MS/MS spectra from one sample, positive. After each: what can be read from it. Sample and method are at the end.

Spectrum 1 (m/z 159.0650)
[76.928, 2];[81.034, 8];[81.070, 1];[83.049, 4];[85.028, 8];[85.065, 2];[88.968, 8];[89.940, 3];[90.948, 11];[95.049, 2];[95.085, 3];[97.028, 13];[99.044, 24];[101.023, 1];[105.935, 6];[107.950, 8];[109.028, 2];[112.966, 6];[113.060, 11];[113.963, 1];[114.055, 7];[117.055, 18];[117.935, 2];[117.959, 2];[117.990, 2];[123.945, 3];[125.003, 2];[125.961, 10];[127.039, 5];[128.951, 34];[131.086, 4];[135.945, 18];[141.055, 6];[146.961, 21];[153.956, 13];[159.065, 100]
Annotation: Fragments with one fitting formula: 141.055 C7H9O3+, 127.039 C6H7O3+, 117.055 C5H9O3+, 114.055 C5H8NO2+, 113.060 C6H9O2+, 99.044 C5H7O2+, 97.028 C5H5O2+, 85.028 C4H5O2+, 83.049 C5H7O+, 81.034 C5H5O+. Observed at 81 s.

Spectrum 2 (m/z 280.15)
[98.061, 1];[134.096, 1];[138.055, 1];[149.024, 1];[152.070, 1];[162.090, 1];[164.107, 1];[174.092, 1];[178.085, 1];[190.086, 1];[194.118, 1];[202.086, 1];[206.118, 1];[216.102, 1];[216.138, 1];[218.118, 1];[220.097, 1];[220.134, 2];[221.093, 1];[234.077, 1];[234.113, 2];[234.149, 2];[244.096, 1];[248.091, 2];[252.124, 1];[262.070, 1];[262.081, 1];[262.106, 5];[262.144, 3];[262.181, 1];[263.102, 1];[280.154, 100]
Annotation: Fragments with one fitting formula: 98.061 C5H8NO+. Observed at 81 s.

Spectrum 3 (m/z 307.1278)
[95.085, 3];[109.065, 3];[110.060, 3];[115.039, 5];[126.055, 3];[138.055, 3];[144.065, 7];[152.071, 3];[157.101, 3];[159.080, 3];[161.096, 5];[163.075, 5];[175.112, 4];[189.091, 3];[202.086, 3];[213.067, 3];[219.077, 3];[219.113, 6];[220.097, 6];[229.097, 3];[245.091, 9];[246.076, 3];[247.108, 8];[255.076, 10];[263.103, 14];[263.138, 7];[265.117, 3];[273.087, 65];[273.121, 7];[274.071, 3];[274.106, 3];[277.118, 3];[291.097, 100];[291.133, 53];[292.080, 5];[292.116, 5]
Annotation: Fragments with one fitting formula: 144.065 C6H10NO3+, 115.039 C5H7O3+. Observed at 82 s.

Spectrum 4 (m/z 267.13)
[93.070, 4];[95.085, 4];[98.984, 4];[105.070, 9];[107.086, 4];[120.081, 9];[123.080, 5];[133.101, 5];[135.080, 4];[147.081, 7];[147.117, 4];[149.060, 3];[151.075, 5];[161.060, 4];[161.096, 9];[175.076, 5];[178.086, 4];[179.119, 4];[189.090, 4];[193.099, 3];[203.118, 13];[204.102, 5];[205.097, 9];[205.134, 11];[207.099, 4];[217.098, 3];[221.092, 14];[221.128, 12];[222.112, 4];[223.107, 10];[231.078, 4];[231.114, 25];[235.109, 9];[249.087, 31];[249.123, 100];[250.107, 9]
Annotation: Probably not a sample metabolite as such: calcium adduct ion, CaC10H27O3S+. Observed at 84 s.

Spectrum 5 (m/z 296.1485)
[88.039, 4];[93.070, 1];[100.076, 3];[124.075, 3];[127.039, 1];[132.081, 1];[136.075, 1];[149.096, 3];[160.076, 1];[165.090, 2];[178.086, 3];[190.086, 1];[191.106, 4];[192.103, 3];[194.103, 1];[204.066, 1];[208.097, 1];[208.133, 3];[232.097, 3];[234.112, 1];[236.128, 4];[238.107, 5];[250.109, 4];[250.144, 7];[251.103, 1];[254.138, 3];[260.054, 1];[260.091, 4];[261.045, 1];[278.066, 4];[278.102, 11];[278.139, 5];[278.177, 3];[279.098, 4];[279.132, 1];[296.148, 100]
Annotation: Probably not a sample metabolite as such: calcium adduct ion, CaC12H27NO3Na+. Observed at 84 s.

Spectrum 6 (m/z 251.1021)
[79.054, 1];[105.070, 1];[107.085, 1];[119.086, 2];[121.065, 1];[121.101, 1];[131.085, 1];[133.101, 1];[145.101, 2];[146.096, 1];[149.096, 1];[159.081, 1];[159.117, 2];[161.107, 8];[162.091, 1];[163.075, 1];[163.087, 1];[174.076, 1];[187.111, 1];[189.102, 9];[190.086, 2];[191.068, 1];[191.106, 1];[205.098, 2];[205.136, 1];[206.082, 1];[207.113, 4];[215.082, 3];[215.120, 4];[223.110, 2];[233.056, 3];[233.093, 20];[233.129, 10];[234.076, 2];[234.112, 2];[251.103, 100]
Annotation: Fragments with one fitting formula: 161.107 C10H13N2+, 119.086 C9H11+. Observed at 85 s.

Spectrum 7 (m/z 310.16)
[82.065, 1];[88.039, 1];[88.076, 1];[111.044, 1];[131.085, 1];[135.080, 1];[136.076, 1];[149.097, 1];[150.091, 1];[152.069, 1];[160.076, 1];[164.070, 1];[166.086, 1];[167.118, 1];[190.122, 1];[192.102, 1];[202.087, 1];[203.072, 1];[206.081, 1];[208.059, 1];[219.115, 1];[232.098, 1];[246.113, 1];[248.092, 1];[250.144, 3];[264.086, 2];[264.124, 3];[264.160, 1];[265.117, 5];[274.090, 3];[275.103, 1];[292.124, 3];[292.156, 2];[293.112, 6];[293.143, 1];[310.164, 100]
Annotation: Fragments with one fitting formula: 167.118 C9H15N2O+, 150.091 C9H12NO+, 149.097 C10H13O+, 136.076 C8H10NO+, 135.080 C9H11O+, 131.085 C10H11+, 111.044 C6H7O2+, 88.076 C4H10NO+, 88.039 C3H6NO2+, 82.065 C5H8N+. Observed at 85 s.

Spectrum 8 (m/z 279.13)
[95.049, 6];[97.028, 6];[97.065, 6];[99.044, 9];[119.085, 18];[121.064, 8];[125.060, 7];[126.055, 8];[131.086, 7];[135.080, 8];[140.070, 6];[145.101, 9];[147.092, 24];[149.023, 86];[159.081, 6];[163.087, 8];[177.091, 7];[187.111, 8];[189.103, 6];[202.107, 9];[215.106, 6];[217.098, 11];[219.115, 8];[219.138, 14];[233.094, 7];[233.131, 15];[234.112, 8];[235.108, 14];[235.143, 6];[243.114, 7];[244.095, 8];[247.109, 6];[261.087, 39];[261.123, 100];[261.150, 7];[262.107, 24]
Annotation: Fragments with one fitting formula: 140.070 C7H10NO2+, 126.055 C6H8NO2+, 125.060 C7H9O2+, 121.064 C8H9O+, 119.085 C9H11+, 99.044 C5H7O2+, 97.065 C6H9O+, 97.028 C5H5O2+, 95.049 C6H7O+. Observed at 86 s.

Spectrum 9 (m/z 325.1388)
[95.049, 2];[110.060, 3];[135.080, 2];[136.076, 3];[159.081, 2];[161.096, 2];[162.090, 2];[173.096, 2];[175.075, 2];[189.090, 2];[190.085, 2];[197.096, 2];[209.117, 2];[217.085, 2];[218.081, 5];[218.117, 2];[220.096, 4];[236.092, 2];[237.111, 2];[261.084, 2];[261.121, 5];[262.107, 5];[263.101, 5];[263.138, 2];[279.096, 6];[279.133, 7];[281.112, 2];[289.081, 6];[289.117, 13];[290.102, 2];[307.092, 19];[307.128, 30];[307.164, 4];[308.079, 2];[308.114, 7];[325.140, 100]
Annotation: Fragments with one fitting formula: 136.076 C8H10NO+, 135.080 C9H11O+, 110.060 C6H8NO+, 95.049 C6H7O+. Observed at 87 s.

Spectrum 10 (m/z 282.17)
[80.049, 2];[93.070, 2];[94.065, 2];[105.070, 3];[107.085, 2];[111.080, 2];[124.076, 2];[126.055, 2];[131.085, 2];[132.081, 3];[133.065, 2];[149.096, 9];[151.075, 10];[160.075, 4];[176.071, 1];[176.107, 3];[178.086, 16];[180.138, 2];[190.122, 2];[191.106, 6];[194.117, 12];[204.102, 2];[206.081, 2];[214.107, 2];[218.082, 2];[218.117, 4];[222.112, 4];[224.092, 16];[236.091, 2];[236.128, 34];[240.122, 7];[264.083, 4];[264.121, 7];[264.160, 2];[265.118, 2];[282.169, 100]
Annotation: Fragments with one fitting formula: 149.096 C10H13O+, 132.081 C9H10N+, 124.076 C7H10NO+, 107.085 C8H11+, 105.070 C8H9+, 93.070 C7H9+, 80.049 C5H6N+. Observed at 88 s.

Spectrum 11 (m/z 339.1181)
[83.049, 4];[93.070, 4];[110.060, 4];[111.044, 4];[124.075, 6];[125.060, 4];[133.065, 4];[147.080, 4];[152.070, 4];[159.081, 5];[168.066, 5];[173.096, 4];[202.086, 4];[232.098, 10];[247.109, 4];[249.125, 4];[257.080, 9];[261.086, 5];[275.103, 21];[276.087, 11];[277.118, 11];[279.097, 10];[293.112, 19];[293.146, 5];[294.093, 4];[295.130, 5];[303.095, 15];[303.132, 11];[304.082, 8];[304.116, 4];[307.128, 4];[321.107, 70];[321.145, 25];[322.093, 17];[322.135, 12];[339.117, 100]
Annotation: Fragments with one fitting formula: 168.066 C8H10NO3+, 125.060 C7H9O2+, 111.044 C6H7O2+, 110.060 C6H8NO+, 93.070 C7H9+, 83.049 C5H7O+. Observed at 88 s.

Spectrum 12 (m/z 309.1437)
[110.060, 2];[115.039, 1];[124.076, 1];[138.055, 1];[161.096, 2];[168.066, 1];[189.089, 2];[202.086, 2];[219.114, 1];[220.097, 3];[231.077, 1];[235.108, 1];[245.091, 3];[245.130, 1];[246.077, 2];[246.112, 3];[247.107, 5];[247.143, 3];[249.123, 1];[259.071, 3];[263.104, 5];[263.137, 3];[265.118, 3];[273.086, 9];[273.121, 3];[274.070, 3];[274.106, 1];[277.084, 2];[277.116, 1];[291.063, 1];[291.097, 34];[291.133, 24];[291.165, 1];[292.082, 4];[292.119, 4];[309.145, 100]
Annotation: Fragments with one fitting formula: 110.060 C6H8NO+. Observed at 92 s.

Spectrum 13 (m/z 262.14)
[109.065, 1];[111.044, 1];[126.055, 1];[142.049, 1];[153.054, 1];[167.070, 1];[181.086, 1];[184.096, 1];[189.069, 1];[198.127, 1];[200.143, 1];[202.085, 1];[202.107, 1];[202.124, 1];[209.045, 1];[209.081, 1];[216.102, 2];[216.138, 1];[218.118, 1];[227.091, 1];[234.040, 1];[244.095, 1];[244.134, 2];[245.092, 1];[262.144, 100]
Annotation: Fragments with one fitting formula: 167.070 C9H11O3+, 153.054 C8H9O3+, 142.049 C6H8NO3+, 126.055 C6H8NO2+, 111.044 C6H7O2+, 109.065 C7H9O+. Observed at 92 s.

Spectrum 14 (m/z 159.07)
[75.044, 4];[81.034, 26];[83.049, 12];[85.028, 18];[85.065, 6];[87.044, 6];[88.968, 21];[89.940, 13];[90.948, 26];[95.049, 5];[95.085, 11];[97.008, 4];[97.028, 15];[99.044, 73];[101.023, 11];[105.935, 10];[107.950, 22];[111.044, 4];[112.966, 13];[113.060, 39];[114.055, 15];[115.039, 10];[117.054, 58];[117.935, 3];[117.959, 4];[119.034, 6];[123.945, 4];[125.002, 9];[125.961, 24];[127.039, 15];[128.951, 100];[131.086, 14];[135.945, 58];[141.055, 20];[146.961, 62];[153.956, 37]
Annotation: Likely inorganic or metal-containing ion. A better scan would help confirm this. Observed at 93 s.

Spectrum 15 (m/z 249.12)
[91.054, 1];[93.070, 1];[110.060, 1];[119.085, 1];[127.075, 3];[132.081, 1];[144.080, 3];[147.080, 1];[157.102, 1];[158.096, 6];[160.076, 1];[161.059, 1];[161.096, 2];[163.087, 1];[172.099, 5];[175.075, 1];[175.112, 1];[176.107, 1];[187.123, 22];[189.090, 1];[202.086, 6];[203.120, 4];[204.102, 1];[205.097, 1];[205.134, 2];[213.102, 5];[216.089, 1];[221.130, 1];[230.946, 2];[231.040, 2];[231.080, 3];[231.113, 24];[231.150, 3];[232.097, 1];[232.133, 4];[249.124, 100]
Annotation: Fragments with one fitting formula: 127.075 C7H11O2+. Observed at 93 s.
